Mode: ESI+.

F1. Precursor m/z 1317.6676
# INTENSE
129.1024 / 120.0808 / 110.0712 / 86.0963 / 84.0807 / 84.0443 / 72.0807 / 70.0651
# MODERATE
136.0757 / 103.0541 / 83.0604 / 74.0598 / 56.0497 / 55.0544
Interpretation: Fragments with one fitting formula: 136.0757 C8H10NO+, 129.1024 C6H13N2O+, 120.0808 C8H10N+, 110.0712 C5H8N3+, 103.0541 C8H7+, 86.0963 C5H12N+, 84.0807 C5H10N+, 84.0443 C4H6NO+, 83.0604 C4H7N2+, 74.0598 C3H8NO+, 72.0807 C4H10N+, 70.0651 C4H8N+, 56.0497 C3H6N+, 55.0544 C4H7+. RT 5.8 min.

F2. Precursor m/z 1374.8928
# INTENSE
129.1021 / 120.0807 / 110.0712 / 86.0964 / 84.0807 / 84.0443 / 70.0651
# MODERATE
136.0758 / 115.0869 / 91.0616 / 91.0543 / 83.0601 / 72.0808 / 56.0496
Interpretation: Fragments with one fitting formula: 136.0758 C8H10NO+, 129.1021 C6H13N2O+, 120.0807 C8H10N+, 115.0869 C5H11N2O+, 110.0712 C5H8N3+, 91.0543 C7H7+, 86.0964 C5H12N+, 84.0807 C5H10N+, 84.0443 C4H6NO+, 83.0601 C4H7N2+, 72.0808 C4H10N+, 70.0651 C4H8N+, 56.0496 C3H6N+. RT 6.0 min.

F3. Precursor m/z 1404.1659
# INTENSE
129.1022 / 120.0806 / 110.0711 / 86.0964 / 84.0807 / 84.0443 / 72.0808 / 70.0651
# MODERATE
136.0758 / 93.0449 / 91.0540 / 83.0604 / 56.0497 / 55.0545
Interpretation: Fragments with one fitting formula: 136.0758 C8H10NO+, 129.1022 C6H13N2O+, 120.0806 C8H10N+, 110.0711 C5H8N3+, 93.0449 C5H5N2+, 91.0540 C7H7+, 86.0964 C5H12N+, 84.0807 C5H10N+, 84.0443 C4H6NO+, 83.0604 C4H7N2+, 72.0808 C4H10N+, 70.0651 C4H8N+, 56.0497 C3H6N+, 55.0545 C4H7+. RT 6.1 min.

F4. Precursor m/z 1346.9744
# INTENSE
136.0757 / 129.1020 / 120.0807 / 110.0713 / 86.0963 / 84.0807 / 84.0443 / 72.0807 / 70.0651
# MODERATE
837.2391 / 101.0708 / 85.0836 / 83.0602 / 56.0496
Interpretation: Fragments with one fitting formula: 136.0757 C8H10NO+, 129.1020 C6H13N2O+, 120.0807 C8H10N+, 110.0713 C5H8N3+, 101.0708 C4H9N2O+, 86.0963 C5H12N+, 84.0807 C5H10N+, 84.0443 C4H6NO+, 83.0602 C4H7N2+, 72.0807 C4H10N+, 70.0651 C4H8N+, 56.0496 C3H6N+. RT 6.1 min.

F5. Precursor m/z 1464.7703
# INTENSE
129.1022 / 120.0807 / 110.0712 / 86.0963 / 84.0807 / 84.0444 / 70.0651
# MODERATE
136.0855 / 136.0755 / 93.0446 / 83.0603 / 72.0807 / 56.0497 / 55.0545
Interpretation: Fragments with one fitting formula: 136.0755 C8H10NO+, 129.1022 C6H13N2O+, 120.0807 C8H10N+, 110.0712 C5H8N3+, 93.0446 C5H5N2+, 86.0963 C5H12N+, 84.0807 C5H10N+, 84.0444 C4H6NO+, 83.0603 C4H7N2+, 72.0807 C4H10N+, 70.0651 C4H8N+, 56.0497 C3H6N+, 55.0545 C4H7+. RT 6.2 min.

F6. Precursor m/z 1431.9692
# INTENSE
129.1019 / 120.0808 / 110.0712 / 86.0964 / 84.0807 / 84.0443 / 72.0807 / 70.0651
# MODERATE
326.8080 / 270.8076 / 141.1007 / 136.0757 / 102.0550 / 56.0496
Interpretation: Fragments with one fitting formula: 136.0757 C8H10NO+, 129.1019 C6H13N2O+, 120.0808 C8H10N+, 110.0712 C5H8N3+, 102.0550 C4H8NO2+, 86.0964 C5H12N+, 84.0807 C5H10N+, 84.0443 C4H6NO+, 72.0807 C4H10N+, 70.0651 C4H8N+, 56.0496 C3H6N+. RT 6.3 min.

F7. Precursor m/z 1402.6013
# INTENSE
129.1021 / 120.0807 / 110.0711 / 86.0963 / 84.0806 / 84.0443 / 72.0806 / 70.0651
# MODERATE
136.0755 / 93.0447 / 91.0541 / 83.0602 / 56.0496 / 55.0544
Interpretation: Fragments with one fitting formula: 136.0755 C8H10NO+, 129.1021 C6H13N2O+, 120.0807 C8H10N+, 110.0711 C5H8N3+, 93.0447 C5H5N2+, 91.0541 C7H7+, 86.0963 C5H12N+, 84.0806 C5H10N+, 84.0443 C4H6NO+, 83.0602 C4H7N2+, 72.0806 C4H10N+, 70.0651 C4H8N+, 56.0496 C3H6N+, 55.0544 C4H7+. RT 6.4 min.

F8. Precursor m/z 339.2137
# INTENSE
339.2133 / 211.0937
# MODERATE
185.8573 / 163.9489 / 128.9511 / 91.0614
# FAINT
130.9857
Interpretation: The ion is C17H32NaO5+. Another ion of the same compound would help confirm this. RT 6.5 min.

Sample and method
Species: Mus musculus
Mass spectrometer: Q Exactive
Preparation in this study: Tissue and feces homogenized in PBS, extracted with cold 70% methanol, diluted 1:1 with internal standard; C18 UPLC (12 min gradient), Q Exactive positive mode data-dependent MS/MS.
Material: blood serum
Genotype: wild type
Extract: 70% methanol
Data set: BAAT knockout mouse metabolome
